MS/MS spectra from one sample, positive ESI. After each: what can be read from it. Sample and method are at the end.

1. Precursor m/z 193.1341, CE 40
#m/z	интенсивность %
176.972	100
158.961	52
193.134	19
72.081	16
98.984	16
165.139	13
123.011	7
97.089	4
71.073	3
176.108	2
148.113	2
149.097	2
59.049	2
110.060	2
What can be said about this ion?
Best ion formula, uncertain: C11H17N2O+. The call may need more than this one scan. Much of the strong signal is not assigned to this ion. RT = 15.7 min

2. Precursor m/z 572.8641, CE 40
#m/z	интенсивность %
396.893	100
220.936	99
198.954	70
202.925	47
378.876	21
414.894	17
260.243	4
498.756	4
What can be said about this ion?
Likely inorganic or metal-containing ion. Confidence 0.80. RT = 15.7 min

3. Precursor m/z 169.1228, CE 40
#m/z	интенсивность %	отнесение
124.087	100
107.086	88	C8H11+ (C2H6O2 lost)
93.070	72	C7H9+ (C3H8O2 lost)
81.070	70	C6H9+ (C4H8O2 lost)
123.117	69	C9H15+ (CH2O2 lost)
151.112	44	C10H15O+ (H2O lost)
95.086	39	C7H11+ (C3H6O2 lost)
109.065	39	C7H9O+ (C3H8O lost)
109.102	33	C8H13+ (C2H4O2 lost)
133.101	28	C10H13+ (2 H2O lost)
123.081	28	C8H11O+ (C2H6O lost)
111.080	24	C7H11O+ (C3H6O lost)
67.054	24	C5H7+ (C5H10O2 lost)
105.070	22	C8H9+ (C2H8O2 lost)
Identity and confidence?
Likely formula C10H16O2 ([M+H]+, ion C10H17O2+). Confidence 0.93. RT = 15.7 min

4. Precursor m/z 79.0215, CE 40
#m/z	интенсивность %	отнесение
79.021	100	precursor
63.998	60
61.011	16	C2H5S+ (H2O lost)
62.019	4
62.990	2
Annotation?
[M+H]+ of C2H6OS; probably Dimethyl sulfoxide, C[S+](C)[O-] or a near isomer. Confidence 0.87. RT = 15.8 min.
Structure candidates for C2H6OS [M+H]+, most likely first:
Dimethyl sulfoxide, C[S+](C)[O-]: 45%
not listed: 55%

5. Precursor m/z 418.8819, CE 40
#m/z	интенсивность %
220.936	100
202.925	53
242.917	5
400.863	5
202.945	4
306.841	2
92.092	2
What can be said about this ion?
Likely inorganic or metal-containing ion. Confidence 0.80. RT = 15.8 min

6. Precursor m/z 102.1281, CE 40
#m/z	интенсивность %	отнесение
102.128	100	precursor
74.096	17	C4H12N+ (C2H4 lost)
74.060	9
58.065	7	C3H8N+ (C3H8 lost)
72.081	4	C4H10N+ (C2H6 lost)
65.023	3
60.081	3	C3H10N+ (C3H6 lost)
Which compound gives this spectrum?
Likely formula C6H15N ([M+H]+, ion C6H16N+). Likely class: Organonitrogen compounds. Confidence 0.87. The spectrum may be mixed. RT = 15.8 min.
Structure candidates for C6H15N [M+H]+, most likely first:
Triethylamine, CCN(CC)CC: 43%
not listed: 57%

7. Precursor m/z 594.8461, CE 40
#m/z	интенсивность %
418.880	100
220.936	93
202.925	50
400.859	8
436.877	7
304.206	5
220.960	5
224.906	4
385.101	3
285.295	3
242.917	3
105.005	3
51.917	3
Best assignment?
Likely inorganic or metal-containing ion. Confidence 0.80. RT = 15.8 min

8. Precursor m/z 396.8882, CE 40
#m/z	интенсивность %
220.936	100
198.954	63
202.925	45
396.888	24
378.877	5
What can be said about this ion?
Likely inorganic or metal-containing ion. Confidence 0.80. The spectrum may be mixed. RT = 15.8 min

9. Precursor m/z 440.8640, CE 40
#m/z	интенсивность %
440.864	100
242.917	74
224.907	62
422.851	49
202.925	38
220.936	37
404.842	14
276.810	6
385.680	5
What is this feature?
Likely inorganic or metal-containing ion. Confidence 0.80. RT = 15.8 min

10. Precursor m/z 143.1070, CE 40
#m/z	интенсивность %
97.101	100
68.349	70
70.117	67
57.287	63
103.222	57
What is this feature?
The ion is C8H15O2+. This scan alone may not settle the call. RT = 15.8 min

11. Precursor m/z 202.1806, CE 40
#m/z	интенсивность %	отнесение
202.181	100	precursor
102.092	52	C5H12NO+ (C6H12O lost)
62.060	20	C2H8NO+ (C9H16O lost)
85.065	6	C5H9O+ (C6H15NO lost)
167.107	4
84.081	3	C5H10N+ (C6H14O2 lost)
70.943	2
Identity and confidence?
Tentatively 4-Hydroxy-1-(2-hydroxyethyl)-2,2,6,6-tetramethylpiperidine, CC1(C)CC(O)CC(C)(C)N1CCO or a related isomer (C11H23NO2, [M+H]+). Likely class: Piperidines. Confidence 0.52. RT = 15.8 min.
Structure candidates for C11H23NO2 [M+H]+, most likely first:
4-Hydroxy-1-(2-hydroxyethyl)-2,2,6,6-tetramethylpiperidine, CC1(C)CC(O)CC(C)(C)N1CCO: 39%
1-(2-hydroxyethyl)-2,2,5,6-tetramethylpiperidin-4-ol, CC1C(O)CC(C)(C)N(CCO)C1C: 4%
1-(2-hydroxyethyl)-2,2,5,5-tetramethylpiperidin-4-ol, CC1(C)CN(CCO)C(C)(C)CC1O: 4%
not listed: 53%

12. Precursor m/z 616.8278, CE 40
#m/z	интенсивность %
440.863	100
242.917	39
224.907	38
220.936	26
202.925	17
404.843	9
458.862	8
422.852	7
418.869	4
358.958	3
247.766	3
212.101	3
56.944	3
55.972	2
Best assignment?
Likely inorganic or metal-containing ion. Confidence 0.80. RT = 15.8 min

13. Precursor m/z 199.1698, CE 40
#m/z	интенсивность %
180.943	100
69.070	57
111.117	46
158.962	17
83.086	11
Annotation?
The ion is C12H23O2+. The spectrum may be mixed. RT = 15.8 min

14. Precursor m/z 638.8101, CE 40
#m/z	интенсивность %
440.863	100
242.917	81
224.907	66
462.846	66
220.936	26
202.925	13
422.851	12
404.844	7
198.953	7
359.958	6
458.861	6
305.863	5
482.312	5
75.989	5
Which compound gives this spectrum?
Likely inorganic or metal-containing ion. Confidence 0.80. RT = 15.8 min

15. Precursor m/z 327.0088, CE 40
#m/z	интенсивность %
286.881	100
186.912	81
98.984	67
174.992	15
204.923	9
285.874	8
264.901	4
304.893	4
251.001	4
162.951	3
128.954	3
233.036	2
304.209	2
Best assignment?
Best ion formula, uncertain: C9H19Cl3O4P+. Much of the strong signal is not assigned to this ion. The spectrum may be mixed. RT = 15.8 min

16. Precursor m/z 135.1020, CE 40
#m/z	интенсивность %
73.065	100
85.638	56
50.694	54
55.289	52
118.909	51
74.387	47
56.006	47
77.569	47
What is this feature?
Likely formula C6H14O3 ([M+H]+, ion C6H15O3+). Much of the strong signal is not assigned to this ion. RT = 15.8 min

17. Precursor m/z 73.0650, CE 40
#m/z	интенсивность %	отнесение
73.065	100	precursor
55.055	27	C4H7+ (H2O lost)
65.305	13
Best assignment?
The ion is C4H9O+. May be an in-source fragment. Confidence 0.98. RT = 15.8 min

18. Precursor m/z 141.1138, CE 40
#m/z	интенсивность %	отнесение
141.114	100	precursor
112.087	72	C5H10N3+ (CH3N lost)
85.076	50	C4H9N2+ (C2H4N2 lost)
128.917	20
Best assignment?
Tentatively Methenamine, C1N2CN3CN1CN(C2)C3 (C6H12N4, [M+H]+). Confidence 0.66. RT = 15.8 min.
Structure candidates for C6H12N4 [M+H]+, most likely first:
Methenamine, C1N2CN3CN1CN(C2)C3: 66%
N=C1C(N)CN2CCCN12: 5%
1,3,5,7-tetrazatricyclo[5.1.1.13,5]decane, C1N2CN1CN1CN(C1)C2: 4%
not listed: 25%

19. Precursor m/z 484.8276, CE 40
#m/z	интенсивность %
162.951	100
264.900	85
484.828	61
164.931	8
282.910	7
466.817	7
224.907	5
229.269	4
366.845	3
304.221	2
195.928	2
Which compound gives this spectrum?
Likely inorganic or metal-containing ion. Confidence 0.80. RT = 15.8 min

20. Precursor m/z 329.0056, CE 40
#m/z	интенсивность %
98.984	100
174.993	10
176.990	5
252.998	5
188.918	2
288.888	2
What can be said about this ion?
Best ion formula, uncertain: C9H19Cl3O4P+. The selected precursor is its M+2 isotope peak. Confidence 0.78. RT = 15.8 min

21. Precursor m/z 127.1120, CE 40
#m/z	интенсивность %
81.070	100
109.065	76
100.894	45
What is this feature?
The ion is C8H15O+. The spectrum may be mixed. RT = 15.9 min

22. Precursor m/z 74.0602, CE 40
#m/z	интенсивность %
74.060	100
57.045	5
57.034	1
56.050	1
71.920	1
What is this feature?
Likely formula C3H7NO ([M+H]+, ion C3H8NO+). The spectrum may be mixed. RT = 15.9 min

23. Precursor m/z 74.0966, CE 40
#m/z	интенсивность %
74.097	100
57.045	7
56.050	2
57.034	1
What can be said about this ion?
Best ion formula, uncertain: C4H12N+. The spectrum may be mixed. RT = 15.9 min

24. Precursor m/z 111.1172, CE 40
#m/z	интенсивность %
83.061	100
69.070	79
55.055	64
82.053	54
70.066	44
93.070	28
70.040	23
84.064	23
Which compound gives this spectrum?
Losses from the precursor: C3H6 to 69.070, C4H8 to 55.055. Fragments with one fitting formula: 69.070 C5H9+, 55.055 C4H7+. The spectrum may be mixed. RT = 15.9 min

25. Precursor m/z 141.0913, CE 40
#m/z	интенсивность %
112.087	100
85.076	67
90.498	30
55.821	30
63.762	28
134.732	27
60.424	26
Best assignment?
Likely formula C8H12O2 ([M+H]+, ion C8H13O2+). Much of the strong signal is not assigned to this ion. The spectrum may be mixed. RT = 15.9 min

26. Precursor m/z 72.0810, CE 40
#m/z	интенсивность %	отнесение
72.081	100	precursor
55.055	13	C4H7+ (NH3 lost)
57.058	4
62.066	1
What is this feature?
The ion is C4H10N+. May be an in-source fragment. Confidence 1.00. RT = 15.9 min

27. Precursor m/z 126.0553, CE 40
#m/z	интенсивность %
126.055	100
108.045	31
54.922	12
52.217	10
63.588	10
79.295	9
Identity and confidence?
Best ion formula, uncertain: C6H8NO2+. This ion alone may not settle the call. The spectrum may be mixed. RT = 15.9 min

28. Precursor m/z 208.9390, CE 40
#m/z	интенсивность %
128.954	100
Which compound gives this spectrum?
Likely inorganic or metal-containing ion. Confidence 0.65. RT = 15.9 min

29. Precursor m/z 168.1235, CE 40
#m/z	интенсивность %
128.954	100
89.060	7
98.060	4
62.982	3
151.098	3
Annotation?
The ion is C6H18NO4+. This scan alone may not settle the call. Much of the strong signal is not assigned to this ion. RT = 15.9 min

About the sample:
Acquired on: Thermo Q Exactive HF-X Orbitrap
Study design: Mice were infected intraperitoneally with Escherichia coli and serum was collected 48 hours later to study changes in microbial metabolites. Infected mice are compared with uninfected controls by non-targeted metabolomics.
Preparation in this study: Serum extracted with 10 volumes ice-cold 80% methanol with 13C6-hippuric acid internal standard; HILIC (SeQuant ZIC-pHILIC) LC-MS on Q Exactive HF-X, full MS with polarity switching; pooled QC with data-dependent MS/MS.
Run type: pooled QC
Method: positive ion data-dependent MS/MS
Sample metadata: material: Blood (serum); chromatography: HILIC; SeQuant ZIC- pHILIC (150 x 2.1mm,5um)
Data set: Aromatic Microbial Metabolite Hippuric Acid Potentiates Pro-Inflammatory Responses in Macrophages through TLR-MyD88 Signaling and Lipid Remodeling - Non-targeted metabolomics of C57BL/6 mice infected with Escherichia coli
